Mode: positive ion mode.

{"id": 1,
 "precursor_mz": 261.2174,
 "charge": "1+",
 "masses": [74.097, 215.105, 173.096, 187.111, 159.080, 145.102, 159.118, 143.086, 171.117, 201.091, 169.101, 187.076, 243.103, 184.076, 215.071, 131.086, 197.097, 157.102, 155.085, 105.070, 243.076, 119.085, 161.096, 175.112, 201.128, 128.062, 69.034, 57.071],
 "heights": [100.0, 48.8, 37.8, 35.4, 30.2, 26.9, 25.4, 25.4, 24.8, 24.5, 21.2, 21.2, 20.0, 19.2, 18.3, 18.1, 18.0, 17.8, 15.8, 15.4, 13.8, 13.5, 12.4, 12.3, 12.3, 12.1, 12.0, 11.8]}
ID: Best ion formula, uncertain: C13H29N2O3+. This scan alone may not settle the call. Much of the strong signal is not assigned to this ion. Retention 200 s.

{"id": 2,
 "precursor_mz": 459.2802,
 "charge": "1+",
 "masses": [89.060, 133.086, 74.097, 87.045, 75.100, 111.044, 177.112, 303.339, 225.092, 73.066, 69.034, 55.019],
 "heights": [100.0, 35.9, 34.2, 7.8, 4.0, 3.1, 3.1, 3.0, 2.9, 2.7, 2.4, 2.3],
 "assignment": ["C4H9O2+ (*CCOCCO)", "C6H13O3+ (*CCOCCOCCO)", "", "C4H7O2+", "", "", "", "", "", "", "", ""]}
ID: Likely decaethylene glycol, OCCOCCOCCOCCOCCOCCOCCOCCOCCOCCO (C20H42O11, [M+H]+). Likely class: Organooxygen compounds. Estimated probability 0.87. Retention 201 s.
Candidates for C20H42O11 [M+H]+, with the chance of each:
87% decaethylene glycol, OCCOCCOCCOCCOCCOCCOCCOCCOCCOCCO
13% not listed

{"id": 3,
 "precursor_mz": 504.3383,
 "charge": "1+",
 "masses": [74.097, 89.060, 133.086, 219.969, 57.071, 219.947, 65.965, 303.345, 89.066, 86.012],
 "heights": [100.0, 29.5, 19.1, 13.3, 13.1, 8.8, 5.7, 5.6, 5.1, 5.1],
 "assignment": ["", "C4H9O2+", "C6H13O3+", "", "C4H9+", "", "", "", "", ""]}
ID: The ion is C22H50NO11+. Likely class: Organooxygen compounds. This scan alone may not settle the call. Estimated probability 0.95. Retention 201 s.

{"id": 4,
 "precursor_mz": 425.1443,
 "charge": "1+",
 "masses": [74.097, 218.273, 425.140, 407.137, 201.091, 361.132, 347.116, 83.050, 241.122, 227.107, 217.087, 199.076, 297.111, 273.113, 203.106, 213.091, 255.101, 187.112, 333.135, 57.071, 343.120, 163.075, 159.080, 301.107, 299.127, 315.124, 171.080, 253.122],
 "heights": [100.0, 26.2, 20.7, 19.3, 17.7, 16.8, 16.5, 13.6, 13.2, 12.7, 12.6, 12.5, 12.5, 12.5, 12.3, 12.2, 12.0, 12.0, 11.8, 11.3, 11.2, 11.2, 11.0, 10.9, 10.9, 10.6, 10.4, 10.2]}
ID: Best ion formula, uncertain: C20H25O10+. Retention 201 s.

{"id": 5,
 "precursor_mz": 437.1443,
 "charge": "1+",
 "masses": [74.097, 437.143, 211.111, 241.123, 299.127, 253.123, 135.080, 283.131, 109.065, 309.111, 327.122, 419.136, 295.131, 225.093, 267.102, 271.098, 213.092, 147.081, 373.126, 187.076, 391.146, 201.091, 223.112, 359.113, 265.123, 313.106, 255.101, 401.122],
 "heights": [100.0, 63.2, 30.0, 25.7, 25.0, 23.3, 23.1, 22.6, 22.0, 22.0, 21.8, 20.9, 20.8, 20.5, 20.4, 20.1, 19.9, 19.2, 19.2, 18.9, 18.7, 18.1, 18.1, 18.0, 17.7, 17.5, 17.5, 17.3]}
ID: Best ion formula, uncertain: C21H25O10+. This scan alone may not settle the call. Retention 205 s.

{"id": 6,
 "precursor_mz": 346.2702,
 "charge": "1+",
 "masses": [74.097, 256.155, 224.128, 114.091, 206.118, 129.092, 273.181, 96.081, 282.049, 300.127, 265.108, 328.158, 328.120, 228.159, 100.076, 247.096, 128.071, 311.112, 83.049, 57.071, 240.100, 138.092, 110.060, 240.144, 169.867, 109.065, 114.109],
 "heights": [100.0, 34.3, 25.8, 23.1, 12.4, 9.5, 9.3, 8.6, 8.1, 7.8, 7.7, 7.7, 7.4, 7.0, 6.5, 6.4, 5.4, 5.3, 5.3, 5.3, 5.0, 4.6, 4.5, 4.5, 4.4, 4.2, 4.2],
 "assignment": ["C4H12N+", "", "", "C6H12NO+", "", "C7H13O2+", "C13H25N2O4+ (C4H11N lost)", "C6H10N+", "", "", "", "", "", "C12H22NO3+ (C5H14N2O lost)", "C5H10NO+", "", "C6H10NO2+", "", "C5H7O+", "C4H9+", "", "C8H12NO+", "C6H8NO+", "", "", "C7H9O+", ""]}
ID: Best ion formula, uncertain: C17H36N3O4+. This scan alone may not settle the call. Estimated probability 0.82. Retention 207 s.

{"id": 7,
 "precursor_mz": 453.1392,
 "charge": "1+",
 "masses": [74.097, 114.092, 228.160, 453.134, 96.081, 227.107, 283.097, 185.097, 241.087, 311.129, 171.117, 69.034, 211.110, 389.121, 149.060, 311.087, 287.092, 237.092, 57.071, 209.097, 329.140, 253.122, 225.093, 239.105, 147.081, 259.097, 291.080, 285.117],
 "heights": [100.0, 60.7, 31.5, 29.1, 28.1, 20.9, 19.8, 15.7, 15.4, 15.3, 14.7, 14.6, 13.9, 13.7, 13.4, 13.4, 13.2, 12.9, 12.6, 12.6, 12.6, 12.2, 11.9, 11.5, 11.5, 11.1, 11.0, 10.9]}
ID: Low-mass fragments fit 171.117 C13H15+, 114.092 C6H12NO+, 96.081 C6H10N+, 74.097 C4H12N+, 69.034 C4H5O+, 57.071 C4H9+. No confident formula. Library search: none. Retention 208 s.

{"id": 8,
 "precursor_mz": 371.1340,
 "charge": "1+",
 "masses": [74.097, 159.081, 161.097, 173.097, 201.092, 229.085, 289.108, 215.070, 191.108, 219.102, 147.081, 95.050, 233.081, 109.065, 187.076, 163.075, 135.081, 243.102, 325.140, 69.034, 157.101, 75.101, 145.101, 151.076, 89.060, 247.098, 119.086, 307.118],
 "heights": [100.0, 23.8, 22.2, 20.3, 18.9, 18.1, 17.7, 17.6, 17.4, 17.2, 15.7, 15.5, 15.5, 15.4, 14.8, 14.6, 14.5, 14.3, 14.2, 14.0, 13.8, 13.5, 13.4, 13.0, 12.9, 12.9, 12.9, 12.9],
 "assignment": ["", "C11H11O+", "C11H13O+", "C12H13O+ (C5H10O8 lost)", "C13H13O2+ (C4H10O7 lost)", "", "C16H17O5+ (CH6O4 lost)", "", "C12H15O2+ (C5H8O7 lost)", "C13H15O3+ (C4H8O6 lost)", "C10H11O+", "C6H7O+", "C13H13O4+ (C4H10O5 lost)", "C7H9O+", "C12H11O2+ (C5H12O7 lost)", "C10H11O2+", "C9H11O+", "C15H15O3+ (C2H8O6 lost)", "", "C4H5O+", "C12H13+", "", "C11H13+", "C9H11O2+", "C4H9O2+", "C14H15O4+ (C3H8O5 lost)", "C9H11+", ""]}
ID: Best ion formula, uncertain: C17H23O9+. Estimated probability 0.61. Retention 210 s.

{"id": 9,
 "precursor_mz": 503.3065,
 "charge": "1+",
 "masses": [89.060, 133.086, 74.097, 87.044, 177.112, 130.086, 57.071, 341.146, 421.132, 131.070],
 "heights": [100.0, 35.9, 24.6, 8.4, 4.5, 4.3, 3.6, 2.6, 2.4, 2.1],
 "assignment": ["C4H9O2+ (*CCOCCO)", "C6H13O3+ (*CCOCCOCCO)", "", "C4H7O2+", "", "", "", "", "", ""]}
ID: Likely undecaethylene glycol, OCCOCCOCCOCCOCCOCCOCCOCCOCCOCCOCCO (C22H46O12, [M+H]+). Likely class: Organooxygen compounds. Estimated probability 0.85. Retention 213 s.
Candidates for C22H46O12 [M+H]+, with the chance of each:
85% undecaethylene glycol, OCCOCCOCCOCCOCCOCCOCCOCCOCCOCCOCCO
15% not listed

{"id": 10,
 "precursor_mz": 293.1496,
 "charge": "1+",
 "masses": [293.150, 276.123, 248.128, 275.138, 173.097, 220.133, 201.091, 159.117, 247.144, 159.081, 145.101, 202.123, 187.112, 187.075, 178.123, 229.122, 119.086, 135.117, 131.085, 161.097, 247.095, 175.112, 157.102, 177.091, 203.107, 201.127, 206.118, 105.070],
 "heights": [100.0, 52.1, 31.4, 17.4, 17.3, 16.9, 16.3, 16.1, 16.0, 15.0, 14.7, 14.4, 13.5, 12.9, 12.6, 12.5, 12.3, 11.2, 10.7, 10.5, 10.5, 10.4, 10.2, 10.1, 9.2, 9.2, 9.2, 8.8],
 "assignment": ["precursor", "C15H18NO4+ (NH3 lost)", "", "", "C12H13O+ (C3H8N2O3 lost)", "C13H18NO2+ (C2H3NO2 lost)", "", "C12H15+ (C3H6N2O4 lost)", "C14H19N2O2+ (CH2O2 lost)", "C11H11O+ (C4H10N2O3 lost)", "C11H13+ (C4H8N2O4 lost)", "C13H16NO+ (C2H5NO3 lost)", "C13H15O+ (C2H6N2O3 lost)", "C12H11O2+ (C3H10N2O2 lost)", "C11H16NO+ (C4H5NO3 lost)", "", "C9H11+ (C6H10N2O4 lost)", "C10H15+ (C5H6N2O4 lost)", "C10H11+ (C5H10N2O4 lost)", "C11H13O+ (C4H8N2O3 lost)", "", "C12H15O+ (C3H6N2O3 lost)", "C12H13+ (C3H8N2O4 lost)", "C11H13O2+ (C4H8N2O2 lost)", "C13H15O2+ (C2H6N2O2 lost)", "C14H17O+ (CH4N2O3 lost)", "C12H16NO2+ (C3H5NO2 lost)", "C8H9+ (C7H12N2O4 lost)"]}
ID: Best ion formula, uncertain: C15H21N2O4+. This scan alone may not settle the call. Estimated probability 0.77. Retention 214 s.

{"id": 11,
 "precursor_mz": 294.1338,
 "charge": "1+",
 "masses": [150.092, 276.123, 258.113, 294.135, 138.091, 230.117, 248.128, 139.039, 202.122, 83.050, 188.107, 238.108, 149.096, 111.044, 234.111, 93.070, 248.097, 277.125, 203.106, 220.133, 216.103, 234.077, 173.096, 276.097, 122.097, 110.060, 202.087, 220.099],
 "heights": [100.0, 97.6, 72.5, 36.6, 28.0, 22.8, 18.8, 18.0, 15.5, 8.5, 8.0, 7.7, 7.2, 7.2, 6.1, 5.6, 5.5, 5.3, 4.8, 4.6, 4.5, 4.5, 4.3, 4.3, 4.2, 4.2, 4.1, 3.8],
 "assignment": ["C9H12NO+ (C6H8O4 lost)", "C15H18NO4+ (H2O lost)", "C15H16NO3+ (2 H2O lost)", "precursor", "C8H12NO+ (C7H8O4 lost)", "", "", "C7H7O3+ (C8H13NO2 lost)", "", "C5H7O+", "C12H14NO+ (C3H6O4 lost)", "C12H16NO4+ (C3H4O lost)", "C10H13O+ (C5H7NO4 lost)", "C6H7O2+ (C9H13NO3 lost)", "", "C7H9+", "", "", "", "C13H18NO2+ (C2H2O3 lost)", "C13H14NO2+ (C2H6O3 lost)", "C12H12NO4+ (C3H8O lost)", "", "", "C8H12N+ (C7H8O5 lost)", "C6H8NO+ (C9H12O4 lost)", "C12H12NO2+ (C3H8O3 lost)", ""]}
ID: Likely formula C15H19NO5 ([M+H]+, ion C15H20NO5+). Estimated probability 0.81. Retention 214 s.

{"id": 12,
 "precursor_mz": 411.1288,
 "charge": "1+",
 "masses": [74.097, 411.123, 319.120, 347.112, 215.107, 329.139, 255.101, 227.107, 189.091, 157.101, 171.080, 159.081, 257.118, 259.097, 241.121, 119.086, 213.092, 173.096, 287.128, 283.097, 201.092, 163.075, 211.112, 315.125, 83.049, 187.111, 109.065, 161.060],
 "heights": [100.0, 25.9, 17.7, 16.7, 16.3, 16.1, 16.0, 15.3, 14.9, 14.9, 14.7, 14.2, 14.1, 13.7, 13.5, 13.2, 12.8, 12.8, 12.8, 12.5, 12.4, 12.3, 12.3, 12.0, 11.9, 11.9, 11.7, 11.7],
 "assignment": ["", "", "C17H19O6+ (C2H4O4 lost)", "", "C14H15O2+ (C5H8O8 lost)", "", "", "C15H15O2+ (C4H8O8 lost)", "", "C12H13+", "C12H11O+", "C11H11O+", "C16H17O3+ (C3H6O7 lost)", "C15H15O4+ (C4H8O6 lost)", "", "C9H11+", "C14H13O2+ (C5H10O8 lost)", "C12H13O+", "C17H19O4+ (C2H4O6 lost)", "C17H15O4+ (C2H8O6 lost)", "C13H13O2+", "C10H11O2+", "C15H15O+", "C18H19O5+ (CH4O5 lost)", "C5H7O+", "", "C7H9O+", "C10H9O2+"]}
ID: Likely formula C19H22O10 ([M+H]+, ion C19H23O10+). This scan alone may not settle the call. Estimated probability 0.77. Retention 215 s.

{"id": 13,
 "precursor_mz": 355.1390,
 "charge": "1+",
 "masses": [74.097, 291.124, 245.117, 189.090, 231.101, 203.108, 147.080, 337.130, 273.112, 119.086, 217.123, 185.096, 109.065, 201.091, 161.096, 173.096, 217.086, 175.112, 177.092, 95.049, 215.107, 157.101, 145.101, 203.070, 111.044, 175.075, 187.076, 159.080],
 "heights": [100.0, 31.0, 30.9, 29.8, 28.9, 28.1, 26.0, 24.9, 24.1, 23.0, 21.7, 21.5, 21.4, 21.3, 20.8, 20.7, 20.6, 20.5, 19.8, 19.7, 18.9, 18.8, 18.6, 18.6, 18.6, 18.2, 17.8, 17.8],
 "assignment": ["", "C16H19O5+ (CH2O2 + H2O lost)", "", "", "", "C13H15O2+ (C4H8O6 lost)", "C10H11O+", "C17H21O7+ (H2O lost)", "", "C9H11+", "C14H17O2+ (C3H6O6 lost)", "C13H13O+ (C4H10O7 lost)", "C7H9O+", "C13H13O2+ (C4H10O6 lost)", "C11H13O+ (C6H10O7 lost)", "C12H13O+ (C5H10O7 lost)", "C13H13O3+ (C4H10O5 lost)", "C12H15O+ (C5H8O7 lost)", "C11H13O2+ (C6H10O6 lost)", "C6H7O+", "C14H15O2+ (C3H8O6 lost)", "C12H13+ (C5H10O8 lost)", "C11H13+", "", "C6H7O2+", "C11H11O2+ (C6H12O6 lost)", "C12H11O2+ (C5H12O6 lost)", "C11H11O+ (C6H12O7 lost)"]}
ID: Likely formula C17H22O8 ([M+H]+, ion C17H23O8+). Estimated probability 0.94. Retention 216 s.

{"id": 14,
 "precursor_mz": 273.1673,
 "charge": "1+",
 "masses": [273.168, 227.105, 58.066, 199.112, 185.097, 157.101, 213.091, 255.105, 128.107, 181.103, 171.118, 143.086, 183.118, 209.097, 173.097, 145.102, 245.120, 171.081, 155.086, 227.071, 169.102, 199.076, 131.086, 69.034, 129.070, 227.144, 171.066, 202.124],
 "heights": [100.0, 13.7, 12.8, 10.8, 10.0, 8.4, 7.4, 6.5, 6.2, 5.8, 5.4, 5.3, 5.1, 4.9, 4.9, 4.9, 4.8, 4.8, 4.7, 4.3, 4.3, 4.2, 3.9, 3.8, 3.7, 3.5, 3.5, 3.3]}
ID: The ion is C12H26NaO5+. Another ion of the same compound would help confirm this. Retention 219 s.

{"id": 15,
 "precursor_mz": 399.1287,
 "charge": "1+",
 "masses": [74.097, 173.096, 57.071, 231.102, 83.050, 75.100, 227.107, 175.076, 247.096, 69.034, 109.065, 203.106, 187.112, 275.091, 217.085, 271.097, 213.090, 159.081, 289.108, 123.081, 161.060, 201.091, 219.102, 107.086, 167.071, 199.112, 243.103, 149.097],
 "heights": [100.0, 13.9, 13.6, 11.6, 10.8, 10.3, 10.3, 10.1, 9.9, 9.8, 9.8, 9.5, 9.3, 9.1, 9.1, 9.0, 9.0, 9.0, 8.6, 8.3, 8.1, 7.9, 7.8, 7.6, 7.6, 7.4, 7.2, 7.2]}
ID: Best ion formula, uncertain: C18H23O10+. This scan alone may not settle the call. Much of the strong signal is not assigned to this ion. Retention 220 s.

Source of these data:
Source given for the study: environmental samples
MS platform: Q Exactive HF
Preparation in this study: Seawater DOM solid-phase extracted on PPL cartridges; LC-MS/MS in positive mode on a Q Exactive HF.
This injection: method: LC-MS/MS positive mode, Q Exactive HF; material: seawater dissolved organic matter; extract: PPL solid-phase extraction; setting: ocean cast 67
Title: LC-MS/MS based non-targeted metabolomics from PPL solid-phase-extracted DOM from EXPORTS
